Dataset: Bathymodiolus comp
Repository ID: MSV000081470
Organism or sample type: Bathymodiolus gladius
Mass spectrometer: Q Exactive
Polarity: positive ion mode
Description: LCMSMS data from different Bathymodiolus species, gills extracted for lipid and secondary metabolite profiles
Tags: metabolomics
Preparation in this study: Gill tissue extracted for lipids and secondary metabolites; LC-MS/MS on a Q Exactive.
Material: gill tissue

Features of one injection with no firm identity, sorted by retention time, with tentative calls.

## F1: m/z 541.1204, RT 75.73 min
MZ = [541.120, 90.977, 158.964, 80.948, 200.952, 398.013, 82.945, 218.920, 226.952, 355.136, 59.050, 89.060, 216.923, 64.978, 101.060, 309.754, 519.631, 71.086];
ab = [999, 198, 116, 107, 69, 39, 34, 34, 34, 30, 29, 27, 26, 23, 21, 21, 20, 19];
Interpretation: By mass alone: 101.060 C5H9O2+, 89.060 C4H9O2+, 71.086 C5H11+, 59.050 C3H7O+.

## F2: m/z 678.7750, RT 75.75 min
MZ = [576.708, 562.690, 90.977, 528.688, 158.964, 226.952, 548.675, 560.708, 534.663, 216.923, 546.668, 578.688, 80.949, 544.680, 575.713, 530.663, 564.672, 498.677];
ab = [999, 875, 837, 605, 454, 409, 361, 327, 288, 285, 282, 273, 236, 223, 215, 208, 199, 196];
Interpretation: Reads as inorganic or metal-containing ion. Confidence 0.80.

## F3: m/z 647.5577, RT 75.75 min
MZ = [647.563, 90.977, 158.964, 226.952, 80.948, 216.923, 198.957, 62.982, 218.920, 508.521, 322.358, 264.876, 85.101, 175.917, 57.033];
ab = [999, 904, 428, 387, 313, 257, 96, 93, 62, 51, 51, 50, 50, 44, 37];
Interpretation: Reads as inorganic or metal-containing ion. Confidence 0.80.

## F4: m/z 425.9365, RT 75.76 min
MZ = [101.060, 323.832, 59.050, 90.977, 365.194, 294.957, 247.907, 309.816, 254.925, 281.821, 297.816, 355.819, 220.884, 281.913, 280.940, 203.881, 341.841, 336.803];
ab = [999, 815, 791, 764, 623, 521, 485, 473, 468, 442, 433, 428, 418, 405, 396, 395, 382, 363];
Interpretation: Reads as inorganic or metal-containing ion. Confidence 0.80.

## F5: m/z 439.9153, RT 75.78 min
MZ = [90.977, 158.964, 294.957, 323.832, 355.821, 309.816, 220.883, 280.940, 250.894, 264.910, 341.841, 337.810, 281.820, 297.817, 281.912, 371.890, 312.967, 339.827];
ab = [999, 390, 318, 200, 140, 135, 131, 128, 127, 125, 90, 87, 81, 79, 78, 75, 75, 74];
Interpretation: Reads as inorganic or metal-containing ion. Confidence 0.80.

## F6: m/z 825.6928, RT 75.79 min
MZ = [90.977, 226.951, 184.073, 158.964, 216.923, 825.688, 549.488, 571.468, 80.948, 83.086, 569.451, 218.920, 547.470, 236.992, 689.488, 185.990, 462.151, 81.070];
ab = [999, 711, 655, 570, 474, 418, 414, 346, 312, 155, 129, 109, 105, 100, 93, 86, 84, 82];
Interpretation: By mass alone: 83.086 C6H11+, 81.070 C6H9+.

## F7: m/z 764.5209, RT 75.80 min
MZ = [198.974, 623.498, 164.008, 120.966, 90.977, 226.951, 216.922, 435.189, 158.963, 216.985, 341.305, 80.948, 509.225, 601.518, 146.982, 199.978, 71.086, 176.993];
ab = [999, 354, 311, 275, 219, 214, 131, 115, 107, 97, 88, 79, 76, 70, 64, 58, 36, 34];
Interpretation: Ion formula C41H76NNaO8P+; adduct and structure open.

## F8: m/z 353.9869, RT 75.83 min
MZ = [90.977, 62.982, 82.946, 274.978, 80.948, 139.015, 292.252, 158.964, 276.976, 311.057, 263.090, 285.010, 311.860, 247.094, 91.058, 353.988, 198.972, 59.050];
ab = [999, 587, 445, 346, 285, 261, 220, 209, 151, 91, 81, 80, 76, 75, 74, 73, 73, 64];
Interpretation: Reads as inorganic or metal-containing ion. Confidence 0.80.

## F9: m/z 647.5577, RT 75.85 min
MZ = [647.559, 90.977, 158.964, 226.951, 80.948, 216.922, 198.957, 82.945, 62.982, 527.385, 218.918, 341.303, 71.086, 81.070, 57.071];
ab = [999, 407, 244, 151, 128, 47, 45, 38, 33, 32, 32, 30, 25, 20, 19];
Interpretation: Reads as inorganic or metal-containing ion. Confidence 0.80.

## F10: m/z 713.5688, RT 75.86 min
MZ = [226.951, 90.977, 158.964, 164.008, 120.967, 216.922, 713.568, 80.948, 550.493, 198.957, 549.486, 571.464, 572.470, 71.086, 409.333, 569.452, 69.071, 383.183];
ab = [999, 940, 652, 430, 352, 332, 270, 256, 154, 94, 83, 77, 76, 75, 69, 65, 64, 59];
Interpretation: Ion formula C43H78NaO6+; adduct and structure open. Some main peaks are unassigned, so the spectrum may be mixed.

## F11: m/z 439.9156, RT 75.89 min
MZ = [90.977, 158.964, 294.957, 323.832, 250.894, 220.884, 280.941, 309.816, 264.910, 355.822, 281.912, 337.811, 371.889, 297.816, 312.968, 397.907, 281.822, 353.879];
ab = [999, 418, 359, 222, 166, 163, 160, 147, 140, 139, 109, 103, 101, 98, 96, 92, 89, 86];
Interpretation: Reads as inorganic or metal-containing ion. Confidence 0.80.

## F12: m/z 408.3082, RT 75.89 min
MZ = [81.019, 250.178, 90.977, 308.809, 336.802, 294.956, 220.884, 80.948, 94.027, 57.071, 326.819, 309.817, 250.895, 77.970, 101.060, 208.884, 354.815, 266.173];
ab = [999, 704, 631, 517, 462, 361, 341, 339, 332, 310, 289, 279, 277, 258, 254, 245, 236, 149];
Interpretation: By mass alone: 101.060 C5H9O2+.

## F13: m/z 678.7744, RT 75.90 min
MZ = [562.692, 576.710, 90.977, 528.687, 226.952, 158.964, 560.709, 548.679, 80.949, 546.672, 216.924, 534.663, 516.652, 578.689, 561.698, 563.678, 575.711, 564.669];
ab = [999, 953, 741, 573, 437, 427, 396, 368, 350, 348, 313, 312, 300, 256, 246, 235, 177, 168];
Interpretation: Reads as inorganic or metal-containing ion. Confidence 0.80.

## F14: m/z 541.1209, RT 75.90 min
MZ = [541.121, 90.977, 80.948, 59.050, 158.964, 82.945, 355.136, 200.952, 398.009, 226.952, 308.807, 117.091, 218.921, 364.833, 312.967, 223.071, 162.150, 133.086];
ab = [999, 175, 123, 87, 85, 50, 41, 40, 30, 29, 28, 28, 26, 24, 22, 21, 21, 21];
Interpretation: By mass alone: 133.086 C6H13O3+, 117.091 C6H13O2+, 59.050 C3H7O+.

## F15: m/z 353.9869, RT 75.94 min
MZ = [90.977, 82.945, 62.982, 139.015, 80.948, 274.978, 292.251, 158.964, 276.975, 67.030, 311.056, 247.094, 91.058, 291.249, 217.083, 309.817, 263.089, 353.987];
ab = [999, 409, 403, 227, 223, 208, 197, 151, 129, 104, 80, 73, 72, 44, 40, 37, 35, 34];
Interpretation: Reads as inorganic or metal-containing ion. Confidence 0.80.

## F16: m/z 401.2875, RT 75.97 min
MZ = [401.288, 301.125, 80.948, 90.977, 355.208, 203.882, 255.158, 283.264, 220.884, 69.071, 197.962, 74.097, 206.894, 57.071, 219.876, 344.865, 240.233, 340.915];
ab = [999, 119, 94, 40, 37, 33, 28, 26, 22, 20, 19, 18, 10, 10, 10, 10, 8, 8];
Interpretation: By mass alone: 69.071 C5H9+.

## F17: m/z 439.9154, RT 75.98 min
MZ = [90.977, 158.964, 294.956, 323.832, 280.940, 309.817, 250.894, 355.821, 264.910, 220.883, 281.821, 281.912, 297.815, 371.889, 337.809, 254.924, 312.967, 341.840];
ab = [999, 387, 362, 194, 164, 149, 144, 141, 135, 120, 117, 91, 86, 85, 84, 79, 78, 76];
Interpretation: Reads as inorganic or metal-containing ion. Confidence 0.80.

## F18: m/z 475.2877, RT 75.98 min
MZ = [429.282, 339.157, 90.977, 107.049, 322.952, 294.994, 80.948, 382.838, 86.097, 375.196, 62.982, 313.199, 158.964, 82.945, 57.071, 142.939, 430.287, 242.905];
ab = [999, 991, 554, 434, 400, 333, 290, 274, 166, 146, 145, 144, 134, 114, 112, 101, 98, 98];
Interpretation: By mass alone: 107.049 C7H7O+, 86.097 C5H12N+, 57.071 C4H9+. Commonly read as 86.097 (leucine or isoleucine immonium), though other structures fit.

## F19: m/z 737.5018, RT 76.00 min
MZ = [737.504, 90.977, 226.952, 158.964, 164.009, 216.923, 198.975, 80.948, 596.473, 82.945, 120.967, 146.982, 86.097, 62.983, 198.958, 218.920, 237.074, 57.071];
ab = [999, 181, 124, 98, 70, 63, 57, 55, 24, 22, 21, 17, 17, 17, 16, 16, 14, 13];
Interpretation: By mass alone: 86.097 C5H12N+, 57.071 C4H9+.

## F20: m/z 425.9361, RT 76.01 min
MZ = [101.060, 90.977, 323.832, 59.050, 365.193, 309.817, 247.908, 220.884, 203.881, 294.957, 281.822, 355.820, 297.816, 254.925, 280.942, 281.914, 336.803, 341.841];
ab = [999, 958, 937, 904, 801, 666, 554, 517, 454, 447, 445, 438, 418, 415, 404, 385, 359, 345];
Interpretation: Reads as inorganic or metal-containing ion. Confidence 0.80.

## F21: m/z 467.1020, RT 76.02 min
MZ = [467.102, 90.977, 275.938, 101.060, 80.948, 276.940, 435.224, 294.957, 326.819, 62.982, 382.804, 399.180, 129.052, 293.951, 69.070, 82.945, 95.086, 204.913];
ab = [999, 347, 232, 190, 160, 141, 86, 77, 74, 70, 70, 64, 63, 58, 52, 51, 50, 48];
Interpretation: Reads as inorganic or metal-containing ion. Confidence 0.80.

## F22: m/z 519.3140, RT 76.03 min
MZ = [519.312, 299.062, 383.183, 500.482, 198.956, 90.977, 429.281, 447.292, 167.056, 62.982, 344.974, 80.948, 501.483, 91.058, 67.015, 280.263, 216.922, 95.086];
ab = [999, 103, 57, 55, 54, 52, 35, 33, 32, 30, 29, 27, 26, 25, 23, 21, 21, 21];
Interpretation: By mass alone: 95.086 C7H11+.

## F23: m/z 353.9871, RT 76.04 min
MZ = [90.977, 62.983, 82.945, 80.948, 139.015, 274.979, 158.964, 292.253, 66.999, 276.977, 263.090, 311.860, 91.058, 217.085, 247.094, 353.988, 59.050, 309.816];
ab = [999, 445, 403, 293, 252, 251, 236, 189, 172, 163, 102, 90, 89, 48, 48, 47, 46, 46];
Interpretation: Reads as inorganic or metal-containing ion. Confidence 0.80.

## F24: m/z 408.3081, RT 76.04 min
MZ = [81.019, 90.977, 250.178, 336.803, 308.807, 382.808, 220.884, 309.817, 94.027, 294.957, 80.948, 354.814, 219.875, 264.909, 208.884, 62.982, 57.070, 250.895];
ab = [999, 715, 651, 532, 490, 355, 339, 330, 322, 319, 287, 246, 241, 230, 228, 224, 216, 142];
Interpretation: By mass alone: 57.070 C4H9+.

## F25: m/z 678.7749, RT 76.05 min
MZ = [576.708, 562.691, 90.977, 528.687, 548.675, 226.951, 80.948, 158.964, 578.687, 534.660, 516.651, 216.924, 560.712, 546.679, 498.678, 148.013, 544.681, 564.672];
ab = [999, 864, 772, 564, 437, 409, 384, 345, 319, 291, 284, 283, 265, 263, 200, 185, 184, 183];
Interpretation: Reads as inorganic or metal-containing ion. Confidence 0.80.
